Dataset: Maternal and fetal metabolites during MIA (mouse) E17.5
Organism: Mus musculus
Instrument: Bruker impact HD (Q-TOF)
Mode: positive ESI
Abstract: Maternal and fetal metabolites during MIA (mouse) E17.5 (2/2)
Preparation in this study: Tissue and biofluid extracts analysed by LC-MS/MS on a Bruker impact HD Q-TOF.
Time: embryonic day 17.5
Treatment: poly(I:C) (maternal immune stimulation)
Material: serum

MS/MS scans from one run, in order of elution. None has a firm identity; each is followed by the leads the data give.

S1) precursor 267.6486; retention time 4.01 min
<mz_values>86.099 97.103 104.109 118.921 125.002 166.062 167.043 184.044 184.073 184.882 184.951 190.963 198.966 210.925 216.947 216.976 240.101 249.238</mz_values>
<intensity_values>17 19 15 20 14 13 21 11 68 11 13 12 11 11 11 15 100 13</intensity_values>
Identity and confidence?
No confident formula. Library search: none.

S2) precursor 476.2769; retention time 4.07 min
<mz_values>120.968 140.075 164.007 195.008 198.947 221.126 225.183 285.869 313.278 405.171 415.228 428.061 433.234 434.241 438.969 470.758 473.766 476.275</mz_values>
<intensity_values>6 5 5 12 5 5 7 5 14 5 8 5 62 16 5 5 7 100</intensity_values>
<assignment>"C2H2O4P+" "" "" "" "" "" "C12H26NaO2+" "" "" "" "" "" "C19H39NaO7P+ (loss of C2H5N)" "" "" "" "" "precursor"</assignment>
Identity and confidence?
A weak lead: LPE 16:0, C21H44NO7P, [M+Na]+. (p = 0.52)

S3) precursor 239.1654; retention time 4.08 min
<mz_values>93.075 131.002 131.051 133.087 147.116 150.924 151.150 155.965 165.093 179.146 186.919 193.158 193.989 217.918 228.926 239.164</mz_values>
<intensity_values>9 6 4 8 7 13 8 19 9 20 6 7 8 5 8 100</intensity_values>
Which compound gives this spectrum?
Ion formula C14H23O3+; adduct and structure open. This scan alone may not settle the call.

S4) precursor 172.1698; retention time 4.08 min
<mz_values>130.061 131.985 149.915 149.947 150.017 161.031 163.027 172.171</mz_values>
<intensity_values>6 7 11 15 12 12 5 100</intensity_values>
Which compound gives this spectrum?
Best ion formula, uncertain: C10H22NO+.

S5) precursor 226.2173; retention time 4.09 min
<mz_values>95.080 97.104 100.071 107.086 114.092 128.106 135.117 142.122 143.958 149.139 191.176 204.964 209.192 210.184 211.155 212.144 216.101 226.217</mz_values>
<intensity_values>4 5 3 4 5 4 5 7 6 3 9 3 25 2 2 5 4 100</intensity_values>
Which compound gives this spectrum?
Ion C14H28NO+, likely [M+H]+ of C14H27NO; structure open.

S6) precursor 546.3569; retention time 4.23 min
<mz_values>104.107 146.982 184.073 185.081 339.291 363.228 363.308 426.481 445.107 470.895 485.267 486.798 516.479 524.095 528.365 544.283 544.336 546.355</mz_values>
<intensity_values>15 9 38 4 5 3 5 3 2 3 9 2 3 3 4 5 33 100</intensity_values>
<assignment>"C5H14NO+" "" "C5H15NO4P+" "C9H13O4+" "C21H39O3+" "" "C27H39+" "" "" "" "" "" "" "" "" "" "" "precursor"</assignment>
What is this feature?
Ion C28H53NO7P+, likely [M+H]+ of C28H52NO7P; structure open. (p = 0.81)

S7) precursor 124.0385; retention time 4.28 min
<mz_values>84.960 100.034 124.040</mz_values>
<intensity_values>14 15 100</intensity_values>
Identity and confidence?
Best ion formula, uncertain: C6H6NO2+. This scan alone may not settle the call.

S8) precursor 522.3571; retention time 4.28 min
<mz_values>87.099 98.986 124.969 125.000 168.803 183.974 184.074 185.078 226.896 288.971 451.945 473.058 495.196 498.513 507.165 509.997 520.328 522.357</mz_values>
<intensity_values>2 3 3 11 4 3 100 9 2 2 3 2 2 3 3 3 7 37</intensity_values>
<assignment>"" "" "" "C2H6O4P+" "" "" "C5H15NO4P+" "" "" "" "" "" "" "" "" "" "" "precursor"</assignment>
Best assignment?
Ion formula C26H53NO7P+; adduct and structure open. Class: Glycerophospholipids. This scan alone may not settle the call. (p = 0.98)

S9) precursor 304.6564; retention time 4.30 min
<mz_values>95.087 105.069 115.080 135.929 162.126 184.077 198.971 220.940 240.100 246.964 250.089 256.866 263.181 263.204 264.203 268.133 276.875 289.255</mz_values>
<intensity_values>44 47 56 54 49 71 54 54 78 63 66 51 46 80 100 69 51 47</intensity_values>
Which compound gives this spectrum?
No confident formula. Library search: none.

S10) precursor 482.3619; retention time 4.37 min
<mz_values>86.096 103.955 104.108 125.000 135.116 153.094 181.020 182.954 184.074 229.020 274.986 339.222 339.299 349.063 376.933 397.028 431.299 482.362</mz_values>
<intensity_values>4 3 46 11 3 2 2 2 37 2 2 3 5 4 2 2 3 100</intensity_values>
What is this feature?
No confident formula. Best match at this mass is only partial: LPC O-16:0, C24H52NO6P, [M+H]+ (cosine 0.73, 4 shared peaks).

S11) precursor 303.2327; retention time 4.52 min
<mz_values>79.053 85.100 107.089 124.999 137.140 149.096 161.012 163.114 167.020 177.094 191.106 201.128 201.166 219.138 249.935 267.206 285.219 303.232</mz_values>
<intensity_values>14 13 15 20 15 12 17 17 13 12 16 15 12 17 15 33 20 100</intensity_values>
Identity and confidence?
Ion formula C20H31O2+; adduct and structure open. Much of the strong signal is not assigned to this ion.

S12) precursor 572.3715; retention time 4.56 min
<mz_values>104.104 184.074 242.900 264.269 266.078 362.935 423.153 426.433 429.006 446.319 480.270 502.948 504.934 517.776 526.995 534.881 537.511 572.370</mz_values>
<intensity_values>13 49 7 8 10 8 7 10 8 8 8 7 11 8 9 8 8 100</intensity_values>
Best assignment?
Best ion formula, uncertain: C30H55NO7P+.

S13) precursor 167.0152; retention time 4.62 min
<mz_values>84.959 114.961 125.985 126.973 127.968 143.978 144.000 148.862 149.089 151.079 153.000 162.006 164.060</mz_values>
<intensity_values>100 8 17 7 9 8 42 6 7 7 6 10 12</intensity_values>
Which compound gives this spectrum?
Reads as manganese adduct ion (MnC6H10NO+). (p = 0.63)

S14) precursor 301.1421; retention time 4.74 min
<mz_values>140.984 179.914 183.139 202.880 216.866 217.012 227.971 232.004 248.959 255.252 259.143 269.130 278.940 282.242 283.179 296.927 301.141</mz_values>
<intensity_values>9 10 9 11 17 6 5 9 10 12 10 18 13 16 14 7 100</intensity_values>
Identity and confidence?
Ion formula C16H22NaO4+; adduct and structure open. Another ion of the same compound would help confirm this. Much of the strong signal is not assigned to this ion.

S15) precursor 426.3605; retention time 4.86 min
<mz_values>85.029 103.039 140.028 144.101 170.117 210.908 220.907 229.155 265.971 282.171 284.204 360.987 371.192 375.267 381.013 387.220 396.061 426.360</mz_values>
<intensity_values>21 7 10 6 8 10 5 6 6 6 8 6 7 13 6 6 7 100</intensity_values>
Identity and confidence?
Best ion formula, uncertain: C25H48NO4+. This scan alone may not settle the call.

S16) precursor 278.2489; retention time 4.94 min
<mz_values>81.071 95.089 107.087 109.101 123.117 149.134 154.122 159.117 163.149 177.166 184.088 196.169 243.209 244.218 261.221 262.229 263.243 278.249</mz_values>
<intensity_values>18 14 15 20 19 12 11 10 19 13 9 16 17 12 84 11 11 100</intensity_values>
<assignment>"C6H9+" "" "" "C8H13+" "C9H15+" "C11H17+" "" "" "C12H19+" "C13H21+" "" "C12H22NO+ (loss of C6H10)" "" "" "C18H29O+ (loss of NH3)" "" "" "precursor"</assignment>
Which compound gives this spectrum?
A weak lead: FA 18:3 amide, C18H31NO, [M+H]+. (p = 0.52)

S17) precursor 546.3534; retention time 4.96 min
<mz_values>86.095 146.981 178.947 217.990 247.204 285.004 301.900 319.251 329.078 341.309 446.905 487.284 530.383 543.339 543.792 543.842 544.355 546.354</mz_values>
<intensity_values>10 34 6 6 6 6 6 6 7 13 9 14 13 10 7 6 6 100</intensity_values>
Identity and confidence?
Best ion formula, uncertain: C26H54NNaO7P+.

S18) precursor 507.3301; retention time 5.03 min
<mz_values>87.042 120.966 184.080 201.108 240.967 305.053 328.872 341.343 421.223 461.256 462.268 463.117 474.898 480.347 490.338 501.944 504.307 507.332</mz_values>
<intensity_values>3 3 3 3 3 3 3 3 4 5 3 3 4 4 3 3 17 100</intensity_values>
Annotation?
Best ion formula, uncertain: C27H48NaO7+. Another ion of the same compound would help confirm this.

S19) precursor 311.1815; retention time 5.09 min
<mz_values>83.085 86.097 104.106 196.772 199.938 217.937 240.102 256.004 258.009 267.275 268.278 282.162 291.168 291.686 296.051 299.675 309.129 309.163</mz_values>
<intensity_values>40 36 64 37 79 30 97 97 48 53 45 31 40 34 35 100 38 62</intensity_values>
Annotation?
No confident formula. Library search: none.

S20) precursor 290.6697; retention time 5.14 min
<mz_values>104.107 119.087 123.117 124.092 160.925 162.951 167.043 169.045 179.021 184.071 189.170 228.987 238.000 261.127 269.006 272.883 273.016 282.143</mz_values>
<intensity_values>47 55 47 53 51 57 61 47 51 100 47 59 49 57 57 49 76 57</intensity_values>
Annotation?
No confident formula. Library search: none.

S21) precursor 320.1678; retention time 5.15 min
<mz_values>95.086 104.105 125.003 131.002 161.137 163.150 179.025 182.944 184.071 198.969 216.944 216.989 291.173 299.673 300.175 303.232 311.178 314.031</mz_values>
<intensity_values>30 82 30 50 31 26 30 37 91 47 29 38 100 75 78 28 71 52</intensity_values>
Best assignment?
No confident formula. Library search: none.

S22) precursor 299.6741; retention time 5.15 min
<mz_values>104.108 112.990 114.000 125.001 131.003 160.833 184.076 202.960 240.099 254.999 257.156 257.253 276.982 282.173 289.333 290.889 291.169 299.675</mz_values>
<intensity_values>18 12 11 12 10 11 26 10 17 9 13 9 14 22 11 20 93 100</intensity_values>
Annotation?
No confident formula. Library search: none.

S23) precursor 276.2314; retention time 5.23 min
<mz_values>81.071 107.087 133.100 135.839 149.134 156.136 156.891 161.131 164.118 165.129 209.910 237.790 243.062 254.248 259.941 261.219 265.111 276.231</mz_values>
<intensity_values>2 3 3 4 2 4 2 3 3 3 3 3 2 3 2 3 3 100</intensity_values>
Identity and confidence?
Ion formula C16H31NNaO+; adduct and structure open. Another ion of the same compound would help confirm this.

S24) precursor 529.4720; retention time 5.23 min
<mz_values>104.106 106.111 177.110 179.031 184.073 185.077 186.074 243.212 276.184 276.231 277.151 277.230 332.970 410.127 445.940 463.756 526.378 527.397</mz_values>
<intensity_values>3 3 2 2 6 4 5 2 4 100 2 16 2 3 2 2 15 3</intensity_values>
<assignment>"" "" "" "" "" "" "" "" "" "" "" "C17H29N2O+" "" "" "" "" "" ""</assignment>
Best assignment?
Likely the lipid FA 16:1 amide (C16H31NO, [2M+Na]+). Another ion of the same compound would help confirm this. (p = 0.76)

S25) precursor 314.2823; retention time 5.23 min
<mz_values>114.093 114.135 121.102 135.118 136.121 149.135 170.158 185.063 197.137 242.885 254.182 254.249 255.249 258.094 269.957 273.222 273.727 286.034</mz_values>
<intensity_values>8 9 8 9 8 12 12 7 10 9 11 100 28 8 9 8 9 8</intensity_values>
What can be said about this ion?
No confident formula. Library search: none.
